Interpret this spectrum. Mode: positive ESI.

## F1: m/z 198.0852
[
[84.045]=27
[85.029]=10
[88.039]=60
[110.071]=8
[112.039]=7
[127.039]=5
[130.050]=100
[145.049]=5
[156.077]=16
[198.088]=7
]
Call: Likely formula C8H11N3O3 ([M+H]+, ion C8H12N3O3+). Eluted at 0.5 min.
Assigned peaks: 84.045 = C4H6NO+ (loss of C4H6N2O2); 85.029 = C4H5O2+ (loss of C4H7N3O); 88.039 = C3H6NO2+ (loss of C5H6N2O); 110.071 = C5H8N3+ (loss of C3H4O3); 112.039 = C5H6NO2+ (loss of C3H6N2O); 127.039 = C6H7O3+ (loss of C2H5N3); 130.050 = C5H8NO3+ (loss of C3H4N2); 156.077 = C6H10N3O2+ (loss of C2H2O); 198.088 = C8H12N3O3+ precursor

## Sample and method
Organism or sample type: Cucumis melo
Mass spectrometer: Q Exactive
Sample metadata: treatment: Bacillus FZB42; material: stem 1
Data set: bacterized plants
